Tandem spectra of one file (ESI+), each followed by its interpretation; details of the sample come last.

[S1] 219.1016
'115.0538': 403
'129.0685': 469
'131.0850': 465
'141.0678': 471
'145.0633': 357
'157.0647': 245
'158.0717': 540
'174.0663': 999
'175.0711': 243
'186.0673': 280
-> Ion formula C13H15O3+; adduct and structure open. This scan alone may not settle the call. Retention 2.7 min.

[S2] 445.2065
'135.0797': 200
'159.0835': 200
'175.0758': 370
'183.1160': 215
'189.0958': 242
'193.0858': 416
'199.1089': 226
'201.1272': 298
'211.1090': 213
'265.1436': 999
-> [M+H]+ of C21H32O10; probably dihydrophaseic acid 4-O-glucoside, CC(C=CC1(O)C2(C)COC1(C)CC(OC1OC(CO)C(O)C(O)C1O)C2)=CC(=O)O or a near isomer. Likely class: Prenol lipids. (p = 0.80). Retention 2.6 min.
Peaks: m/z 135.0797 C9H11O+ | m/z 175.0758 C11H11O2+ | m/z 183.1160 C14H15+ | m/z 193.0858 C11H13O3+ | m/z 201.1272 C14H17O+ | m/z 265.1436 C15H21O4+
Chance of each structure for C21H32O10 [M+H]+: dihydrophaseic acid 4-O-glucoside, CC(C=CC1(O)C2(C)COC1(C)CC(OC1OC(CO)C(O)C(O)C1O)C2)=CC(=O)O: 0.80 | not listed: 0.20

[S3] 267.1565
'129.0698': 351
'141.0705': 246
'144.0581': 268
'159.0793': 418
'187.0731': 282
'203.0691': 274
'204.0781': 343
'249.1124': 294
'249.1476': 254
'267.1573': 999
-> Best ion formula, uncertain: C13H24NaO4+. This scan alone may not settle the call. Retention 2.9 min.

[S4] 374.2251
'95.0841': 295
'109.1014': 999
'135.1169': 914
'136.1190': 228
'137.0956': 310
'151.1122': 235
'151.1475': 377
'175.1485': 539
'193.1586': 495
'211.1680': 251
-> Low-mass fragments fit 151.1475 C11H19+, 151.1122 C10H15O+, 135.1169 C10H15+, 109.1014 C8H13+. Retention 3.1 min.

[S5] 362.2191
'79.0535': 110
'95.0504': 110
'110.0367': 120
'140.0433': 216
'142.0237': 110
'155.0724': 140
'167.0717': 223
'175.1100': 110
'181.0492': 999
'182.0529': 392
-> Low-mass fragments fit 79.0535 C6H7+. Retention 2.8 min.

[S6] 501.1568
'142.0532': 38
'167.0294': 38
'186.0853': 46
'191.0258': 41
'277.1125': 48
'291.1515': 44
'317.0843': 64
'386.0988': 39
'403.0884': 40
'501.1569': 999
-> Best ion formula, uncertain: C20H30NaO13+. This scan alone may not settle the call. Retention 2.2 min.

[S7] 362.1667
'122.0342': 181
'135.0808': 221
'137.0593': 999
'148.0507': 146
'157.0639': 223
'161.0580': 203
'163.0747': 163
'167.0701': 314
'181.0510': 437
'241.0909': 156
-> Low-mass fragments fit 135.0808 C9H11O+, 122.0342 C5H4N3O+. Retention 2.9 min.

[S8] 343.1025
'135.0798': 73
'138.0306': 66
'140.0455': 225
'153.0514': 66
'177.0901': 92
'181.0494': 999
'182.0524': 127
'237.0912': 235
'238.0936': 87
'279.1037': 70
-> Ion C15H19O9+, likely [M+H]+ of C15H18O9; structure open. (p = 0.73). Retention 2.9 min.
Peaks: m/z 135.0798 C9H11O+ | m/z 177.0901 C11H13O2+ | m/z 181.0494 C9H9O4+

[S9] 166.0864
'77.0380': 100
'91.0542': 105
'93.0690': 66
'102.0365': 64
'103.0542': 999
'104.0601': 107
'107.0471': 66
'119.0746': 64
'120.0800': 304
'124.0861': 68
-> Tentatively Phenylalanine, NC(Cc1ccccc1)C(=O)O (C9H11NO2, [M+H]+). (p = 0.66). Retention 0.5 min.
Peaks: m/z 77.0380 C6H5+ | m/z 91.0542 C7H7+ | m/z 93.0690 C7H9+ | m/z 103.0542 C8H7+ | m/z 120.0800 C8H10N+
Chance of each structure for C9H11NO2 [M+H]+: Phenylalanine, NC(Cc1ccccc1)C(=O)O: 0.66 | not listed: 0.34

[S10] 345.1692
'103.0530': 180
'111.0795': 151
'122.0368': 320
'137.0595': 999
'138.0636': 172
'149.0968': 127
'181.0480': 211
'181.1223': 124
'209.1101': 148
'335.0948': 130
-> Ion C20H25O5+, likely [M+H]+ of C20H24O5; structure open. (p = 0.80). Retention 3.2 min.
Peaks: m/z 111.0795 C7H11O+ | m/z 122.0368 C7H6O2+• | m/z 137.0595 C8H9O2+ | m/z 149.0968 C10H13O+ | m/z 181.1223 C11H17O2+
Chance of each structure for C20H24O5 [M+H]+: 3,4-Divanillyltetrahydrofuran, COc1cc(CC2COCC2Cc2ccc(O)c(OC)c2)ccc1O: 0.11 | COc1cc(CCC(=O)CCCCc2ccc(O)c(O)c2)ccc1O: 0.04 | not listed: 0.85

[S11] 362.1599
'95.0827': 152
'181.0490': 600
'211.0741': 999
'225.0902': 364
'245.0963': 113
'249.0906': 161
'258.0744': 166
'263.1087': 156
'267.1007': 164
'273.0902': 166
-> Best ion formula, uncertain: C19H24NO6+. (p = 0.80). Retention 2.7 min.
Peaks: m/z 181.0490 C9H9O4+ | m/z 211.0741 C14H11O2+ | m/z 225.0902 C15H13O2+ | m/z 245.0963 C18H13O+ | m/z 249.0906 C17H13O2+ | m/z 267.1007 C17H15O3+ | m/z 273.0902 C19H13O2+

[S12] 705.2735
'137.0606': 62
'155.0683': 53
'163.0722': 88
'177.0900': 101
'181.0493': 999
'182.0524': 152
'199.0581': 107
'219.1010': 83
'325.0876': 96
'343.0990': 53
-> Ion C35H45O15+, likely [M+H]+ of C35H44O15; structure open. This scan alone may not settle the call. (p = 0.90). Retention 3.5 min.
Peaks: m/z 137.0606 C8H9O2+ | m/z 177.0900 C11H13O2+ | m/z 181.0493 C9H9O4+ | m/z 219.1010 C13H15O3+ | m/z 325.0876 C22H13O3+
Chance of each structure for C35H44O15 [M+H]+: COc1cc(CC(CO)C(CO)Cc2ccc(OC3OC(COC(=O)c4cc(OC)c(O)c(OC)c4)C(O)C(O)C3O)c(OC)c2)ccc1O (in silico): 0.17 | not listed: 0.83

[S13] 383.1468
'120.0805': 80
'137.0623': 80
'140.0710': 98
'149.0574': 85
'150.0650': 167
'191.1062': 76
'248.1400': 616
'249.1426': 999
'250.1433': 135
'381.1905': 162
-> Low-mass fragments fit 140.0710 C7H10NO2+, 120.0805 C8H10N+. Retention 3.1 min.

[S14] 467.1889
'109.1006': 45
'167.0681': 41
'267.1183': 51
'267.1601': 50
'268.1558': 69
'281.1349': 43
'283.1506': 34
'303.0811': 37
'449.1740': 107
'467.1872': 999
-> Best ion formula, uncertain: C21H32NaO10+. This scan alone may not settle the call. Retention 2.5 min.

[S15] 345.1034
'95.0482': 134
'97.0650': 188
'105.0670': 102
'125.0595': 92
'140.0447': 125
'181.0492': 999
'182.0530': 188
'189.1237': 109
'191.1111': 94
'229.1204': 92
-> Low-mass fragments fit 140.0447 C5H6N3O2+. Ranked ion formulas (unconfirmed): C12H17N4O8+, score 0.12. Retention 2.8 min.

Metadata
Species: Homo sapiens
Instrument: maXis
Preparation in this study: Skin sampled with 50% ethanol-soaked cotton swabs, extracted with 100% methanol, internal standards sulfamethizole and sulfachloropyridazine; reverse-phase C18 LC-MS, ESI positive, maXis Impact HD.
Clinical group: transplant recipients, chronic illness
Time: clinic visit
Extract: methanol 100%
Treatment: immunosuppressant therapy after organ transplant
Material: hand skin swab
Method: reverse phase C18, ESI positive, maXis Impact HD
Side: Left
Project: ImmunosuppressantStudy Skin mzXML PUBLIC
